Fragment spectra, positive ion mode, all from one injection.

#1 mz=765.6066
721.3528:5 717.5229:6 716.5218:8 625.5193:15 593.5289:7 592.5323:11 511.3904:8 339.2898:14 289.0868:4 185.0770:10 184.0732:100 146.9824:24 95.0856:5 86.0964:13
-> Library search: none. Formula: undetermined. Fragments with one fitting formula: 95.0856 C7H11+, 86.0964 C5H12N+. The spectrum may be mixed. Retention 11.8 min. Energy setting: 30.

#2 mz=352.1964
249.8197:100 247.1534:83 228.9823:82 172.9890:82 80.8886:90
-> The ion is C15H30NO8+. This ion alone may not settle the call. Much of the strong signal is not assigned to this ion. The spectrum may be mixed. Retention 12.2 min. Energy setting: 30.

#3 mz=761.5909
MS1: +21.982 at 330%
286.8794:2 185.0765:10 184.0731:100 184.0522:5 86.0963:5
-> Likely the lipid PC 34:1 (C42H82NO8P, [M+H]+). What was isolated is the M+1 isotope of that ion. Retention 12.4 min. Energy setting: 30.

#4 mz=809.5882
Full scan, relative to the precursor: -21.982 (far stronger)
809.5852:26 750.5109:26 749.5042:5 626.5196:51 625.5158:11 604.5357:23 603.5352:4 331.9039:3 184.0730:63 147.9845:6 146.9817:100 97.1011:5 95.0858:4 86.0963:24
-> A weak lead: PC 36:2, C44H84NO8P, [M+Na]+. What was isolated is the M+1 isotope of that ion. Retention 13.1 min. Energy setting: 30.

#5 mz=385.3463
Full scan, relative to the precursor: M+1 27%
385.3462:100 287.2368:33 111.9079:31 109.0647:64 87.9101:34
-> Ion formula probably C27H45O+. Retention 13.2 min. Energy setting: 30.
Assigned peaks: 109.0647 C7H9O+; 287.2368 C20H31O+ loss of C7H14; 385.3462 C27H45O+ precursor

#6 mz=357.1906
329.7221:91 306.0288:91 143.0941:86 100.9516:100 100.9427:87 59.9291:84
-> Ion formula probably C18H29O7+. This ion alone may not settle the call. Much of the strong signal is not assigned to this ion. The spectrum may be mixed. Retention 13.2 min. Energy setting: 30.

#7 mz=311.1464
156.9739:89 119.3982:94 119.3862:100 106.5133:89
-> Ion formula probably C14H24NaO6+. This ion alone may not settle the call. Much of the strong signal is not assigned to this ion. The spectrum may be mixed. Retention 13.5 min. Energy setting: 30.

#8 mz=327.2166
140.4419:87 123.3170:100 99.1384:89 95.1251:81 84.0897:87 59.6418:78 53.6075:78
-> Ion formula probably C18H31O5+. This ion alone may not settle the call. Much of the strong signal is not assigned to this ion. The spectrum may be mixed. Retention 14.0 min. Energy setting: 30.

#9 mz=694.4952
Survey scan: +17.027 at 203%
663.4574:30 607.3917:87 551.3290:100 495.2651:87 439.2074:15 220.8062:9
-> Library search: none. Ranked ion formulas (unconfirmed): C43H69NO4P+ 0.11. Retention 14.2 min. Energy setting: 30.

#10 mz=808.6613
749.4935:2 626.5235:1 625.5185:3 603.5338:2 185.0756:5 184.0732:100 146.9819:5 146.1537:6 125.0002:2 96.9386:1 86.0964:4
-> Likely formula C44H91N2O8P ([M+H]+, ion C44H92N2O8P+). Class: Glycerophospholipids. What was isolated is the M+1 isotope of that ion. Retention 14.2 min. Energy setting: 30.

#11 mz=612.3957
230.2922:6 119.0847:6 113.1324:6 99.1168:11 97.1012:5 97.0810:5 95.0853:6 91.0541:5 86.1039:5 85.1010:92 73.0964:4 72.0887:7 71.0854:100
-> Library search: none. Ranked ion formulas (unconfirmed): C29H58NO12+ 0.58. Top candidate: [M+NH4]+ of C29H54O12. Under C29H58NO12+: fragment formulas: 119.0847 C9H11+, 113.1324 C8H17+, 99.1168 C7H15+, 97.1012 C7H13+, 95.0853 C7H11+, 91.0541 C7H7+, 85.1010 C6H13+, 71.0854 C5H11+. Retention 14.2 min. Energy setting: 30.

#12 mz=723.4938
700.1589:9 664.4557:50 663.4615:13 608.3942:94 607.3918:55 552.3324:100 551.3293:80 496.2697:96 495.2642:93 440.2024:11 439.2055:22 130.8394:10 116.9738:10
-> The ion is C39H73NaO8P+. This ion alone may not settle the call. Much of the strong signal is not assigned to this ion. Retention 14.2 min. Energy setting: 30.

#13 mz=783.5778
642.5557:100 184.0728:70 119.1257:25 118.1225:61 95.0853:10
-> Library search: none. Formula: undetermined. Fragments with one fitting formula: 118.1225 C6H16NO+, 95.0853 C7H11+. Retention 14.3 min. Energy setting: 30.

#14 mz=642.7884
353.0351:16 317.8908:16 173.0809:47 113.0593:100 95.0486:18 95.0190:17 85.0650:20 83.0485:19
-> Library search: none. Formula: undetermined. Fragments with one fitting formula: 173.0809 C8H13O4+, 113.0593 C6H9O2+, 95.0486 C6H7O+, 85.0650 C5H9O+. Retention 14.3 min. Energy setting: 30.

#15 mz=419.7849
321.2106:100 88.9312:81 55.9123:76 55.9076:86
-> Likely inorganic or metal-containing ion. The spectrum may be mixed. Retention 14.8 min. Energy setting: 30.

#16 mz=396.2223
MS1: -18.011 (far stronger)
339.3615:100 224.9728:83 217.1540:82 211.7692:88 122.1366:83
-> Ion formula probably C17H34NO9+. This ion alone may not settle the call. Much of the strong signal is not assigned to this ion. Retention 14.8 min. Energy setting: 30.

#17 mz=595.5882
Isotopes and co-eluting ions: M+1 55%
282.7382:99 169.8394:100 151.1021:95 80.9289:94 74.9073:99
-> Likely inorganic or metal-containing ion. Retention 15.0 min. Energy setting: 30.

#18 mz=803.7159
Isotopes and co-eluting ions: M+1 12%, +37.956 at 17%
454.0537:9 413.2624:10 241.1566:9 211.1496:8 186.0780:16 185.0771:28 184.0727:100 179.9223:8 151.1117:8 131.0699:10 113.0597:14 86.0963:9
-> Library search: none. Formula: undetermined. Fragments with one fitting formula: 151.1117 C10H15O+, 131.0699 C6H11O3+, 113.0597 C6H9O2+, 86.0963 C5H12N+. Retention 15.2 min. Energy setting: 30.

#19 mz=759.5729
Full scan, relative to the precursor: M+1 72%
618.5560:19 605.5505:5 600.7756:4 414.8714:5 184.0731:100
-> The ion is C42H81NO8P+. Class: Glycerophospholipids. What was isolated is the M+1 isotope of that ion. Retention 15.8 min. Energy setting: 30.

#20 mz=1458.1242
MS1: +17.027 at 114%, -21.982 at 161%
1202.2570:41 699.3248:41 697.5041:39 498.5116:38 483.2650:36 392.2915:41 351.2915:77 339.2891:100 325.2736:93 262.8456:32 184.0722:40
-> Likely the lipid PE O-35:1 (C40H80NO7P, [2M+Na]+). This ion alone may not settle the call. Retention 16.2 min. Energy setting: 30.

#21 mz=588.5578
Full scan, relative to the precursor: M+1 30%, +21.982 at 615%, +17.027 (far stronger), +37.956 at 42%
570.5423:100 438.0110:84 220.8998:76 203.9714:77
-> Likely inorganic or metal-containing ion. Retention 16.4 min. Energy setting: 30.

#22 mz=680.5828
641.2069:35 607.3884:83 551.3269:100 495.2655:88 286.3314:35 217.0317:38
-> Ion formula probably C41H78NO6+. This ion alone may not settle the call. Much of the strong signal is not assigned to this ion. The spectrum may be mixed. Retention 17.2 min. Energy setting: 30.

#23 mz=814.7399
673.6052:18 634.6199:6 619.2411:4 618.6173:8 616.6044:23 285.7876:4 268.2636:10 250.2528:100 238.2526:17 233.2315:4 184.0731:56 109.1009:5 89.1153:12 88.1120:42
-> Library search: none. Formula: undetermined. Fragments with one fitting formula: 109.1009 C8H13+, 88.1120 C5H14N+. The spectrum may be mixed. Retention 17.2 min. Energy setting: 30.

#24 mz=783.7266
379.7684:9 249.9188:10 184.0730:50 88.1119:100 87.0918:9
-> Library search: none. Formula: undetermined. Fragments with one fitting formula: 88.1119 C5H14N+, 87.0918 C4H11N2+. Retention 17.4 min. Energy setting: 30.

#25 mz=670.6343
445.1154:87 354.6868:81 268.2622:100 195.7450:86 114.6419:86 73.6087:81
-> Likely the lipid Cer 41:0;O4 (C41H83NO5, [M+H]+). Much of the strong signal is not assigned to this ion. The spectrum may be mixed. Retention 17.8 min. Energy setting: 30.

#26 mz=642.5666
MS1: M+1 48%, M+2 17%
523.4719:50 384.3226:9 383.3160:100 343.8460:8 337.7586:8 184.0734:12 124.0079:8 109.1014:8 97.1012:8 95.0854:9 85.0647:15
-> The ion is C38H76NO6+. Retention 17.8 min. Energy setting: 30.

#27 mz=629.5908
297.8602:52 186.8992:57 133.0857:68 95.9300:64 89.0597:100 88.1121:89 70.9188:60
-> Ion formula probably C38H78NO5+. What was isolated is the M+1 isotope of that ion. Retention 18.2 min. Energy setting: 30.

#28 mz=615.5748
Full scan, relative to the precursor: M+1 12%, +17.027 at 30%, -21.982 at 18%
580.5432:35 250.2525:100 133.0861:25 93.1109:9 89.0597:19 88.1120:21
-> The ion is C37H76NO5+. Class: Glycerolipids. What was isolated is the M+1 isotope of that ion. Retention 18.2 min. Energy setting: 30.

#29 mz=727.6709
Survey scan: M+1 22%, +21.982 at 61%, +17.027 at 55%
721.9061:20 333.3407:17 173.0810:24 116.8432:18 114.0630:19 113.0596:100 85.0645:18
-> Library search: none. Ranked ion formulas (unconfirmed): C47H87N2O3+ 0.13. Fragments with one fitting formula: 113.0596 C6H9O2+, 85.0645 C5H9O+. Retention 18.3 min. Energy setting: 30.

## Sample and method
Organism or sample type: Caenorhabditis elegans
Acquired on: Thermo Orbitrap ID-X Tribrid
Sample: material: whole worms (day 1 adults); genotype: osm-8(dr170) ptr-23(dr180) double mutant; medium: NGM plates with OP50, 51 mM NaCl; method: positive mode lipidomics, C18; time: day 1 adult; chromatography: Reversed phase; Thermo Accucore Vanquish C18+ UHPLC (100 x 2.1mm, 1.5um)
Title: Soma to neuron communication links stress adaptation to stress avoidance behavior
